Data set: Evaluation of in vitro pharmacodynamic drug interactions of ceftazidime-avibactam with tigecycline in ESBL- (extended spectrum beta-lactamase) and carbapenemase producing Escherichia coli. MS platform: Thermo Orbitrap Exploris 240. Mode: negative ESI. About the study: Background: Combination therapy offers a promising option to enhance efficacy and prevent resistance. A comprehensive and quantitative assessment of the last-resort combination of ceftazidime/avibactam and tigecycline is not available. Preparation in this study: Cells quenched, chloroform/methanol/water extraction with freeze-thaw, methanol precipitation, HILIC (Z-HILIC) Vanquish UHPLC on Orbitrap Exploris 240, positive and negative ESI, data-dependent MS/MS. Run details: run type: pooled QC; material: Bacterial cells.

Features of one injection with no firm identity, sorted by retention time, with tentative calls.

{"spectrumId": "S1", "parentMz": 172.9581, "charge": "1-", "rtSeconds": 1070, "ce": 77, "productMz": [76.9702, 136.9381, 154.9478, 172.9580], "height": [26, 3, 100, 5], "ann": ["CHO2S-", "", "C2H3O4S2-", "precursor"]}
Interpretation: Ion formula probably C2H5O5S2-. A better scan would help confirm this.

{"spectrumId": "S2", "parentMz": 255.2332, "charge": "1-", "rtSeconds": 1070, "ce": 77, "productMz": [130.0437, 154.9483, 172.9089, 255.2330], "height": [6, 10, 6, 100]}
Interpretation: Composition C16H31O2-; not identified further.

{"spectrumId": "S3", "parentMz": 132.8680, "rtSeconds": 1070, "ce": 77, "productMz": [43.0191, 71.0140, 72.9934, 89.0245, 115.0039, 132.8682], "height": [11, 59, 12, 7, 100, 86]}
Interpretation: No formula scored well. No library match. The spectrum may be mixed.

{"spectrumId": "S4", "parentMz": 106.0412, "charge": "1-", "rtSeconds": 1070, "ce": 77, "productMz": [41.0147, 42.9569, 65.0147, 106.0412], "height": [52, 9, 15, 100], "ann": ["", "", "C3HN2-", "precursor"]}
Interpretation: C5H4N3-; most likely C5H5N3 as [M-H]-. No structure assigned.

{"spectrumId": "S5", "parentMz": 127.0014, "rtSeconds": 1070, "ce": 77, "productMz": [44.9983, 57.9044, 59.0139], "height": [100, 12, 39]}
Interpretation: Likely salt cluster ion: C3H4O4Na-. A better scan would help confirm this.

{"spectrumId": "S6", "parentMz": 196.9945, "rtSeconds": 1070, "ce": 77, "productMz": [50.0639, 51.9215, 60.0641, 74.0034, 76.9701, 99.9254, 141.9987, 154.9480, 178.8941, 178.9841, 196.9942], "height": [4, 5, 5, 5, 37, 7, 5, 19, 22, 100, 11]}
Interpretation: Reads as inorganic or metal-containing ion.

{"spectrumId": "S7", "parentMz": 166.9840, "charge": "1-", "rtSeconds": 1070, "ce": 77, "productMz": [76.9702, 148.9736, 155.1320, 165.1948, 166.9844], "height": [41, 100, 16, 20, 80], "ann": ["CHO2S-", "C4H5O2S2-", "", "", "precursor"]}
Interpretation: Ion formula probably C4H7O3S2-. A better scan would help confirm this.
Ranked candidates for C4H8O3S2 [M-H]-: 6% CSS(=O)(=O)C=CCO (in silico) | 4% 2,3-bis(sulfanyl)oxolane-2,4-diol, OC1COC(O)(S)C1S | 90% none of these

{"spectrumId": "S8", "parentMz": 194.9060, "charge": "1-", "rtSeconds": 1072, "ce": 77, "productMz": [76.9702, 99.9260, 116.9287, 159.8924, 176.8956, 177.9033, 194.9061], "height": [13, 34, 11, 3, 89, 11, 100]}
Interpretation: Reads as inorganic or metal-containing ion.

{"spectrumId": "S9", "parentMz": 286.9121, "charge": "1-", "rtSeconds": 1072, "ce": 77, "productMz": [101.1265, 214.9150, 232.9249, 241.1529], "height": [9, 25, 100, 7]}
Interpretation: Reads as inorganic or metal-containing ion.

{"spectrumId": "S10", "parentMz": 265.0751, "charge": "1-", "rtSeconds": 1072, "ce": 77, "productMz": [52.9950, 59.0141, 96.9598, 130.9617], "height": [24, 100, 37, 28], "ann": ["", "C2H3O2-", "HO4S-", ""]}
Interpretation: Ion formula probably C10H17O6S-.

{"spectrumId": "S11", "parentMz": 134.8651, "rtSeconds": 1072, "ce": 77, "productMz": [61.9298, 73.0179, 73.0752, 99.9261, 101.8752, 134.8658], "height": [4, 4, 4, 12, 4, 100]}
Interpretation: Reads as inorganic or metal-containing ion. The spectrum may be mixed.

{"spectrumId": "S12", "parentMz": 172.9581, "charge": "1-", "rtSeconds": 1073, "ce": 77, "productMz": [76.9701, 136.9370, 154.9477, 172.9586], "height": [26, 4, 100, 6], "ann": ["CHO2S-", "C2HO3S2-", "C2H3O4S2-", "precursor"]}
Interpretation: Ion formula probably C2H5O5S2-. A better scan would help confirm this.

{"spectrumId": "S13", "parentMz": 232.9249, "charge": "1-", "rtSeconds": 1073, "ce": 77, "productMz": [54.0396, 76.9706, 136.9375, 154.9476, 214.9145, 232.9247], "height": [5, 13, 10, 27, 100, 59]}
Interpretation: Reads as inorganic or metal-containing ion.

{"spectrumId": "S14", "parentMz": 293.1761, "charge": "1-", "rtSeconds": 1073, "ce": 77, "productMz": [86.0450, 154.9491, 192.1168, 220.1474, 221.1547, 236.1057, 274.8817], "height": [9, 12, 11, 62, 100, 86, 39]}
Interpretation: Tentative formulas, best first: C17H25O4- 0.83. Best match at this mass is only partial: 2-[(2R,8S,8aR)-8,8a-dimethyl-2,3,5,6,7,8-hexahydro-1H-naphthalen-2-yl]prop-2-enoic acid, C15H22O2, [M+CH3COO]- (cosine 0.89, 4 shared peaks).

{"spectrumId": "S15", "parentMz": 154.9476, "rtSeconds": 1073, "ce": 77, "productMz": [40.9543, 59.0138, 76.9703, 154.9476], "height": [6, 7, 22, 100], "ann": ["", "C2H3O2-", "CHO2S-", "precursor"]}
Interpretation: Composition C2H3O4S2-; not identified further. A better scan would help confirm this. The spectrum may be mixed.
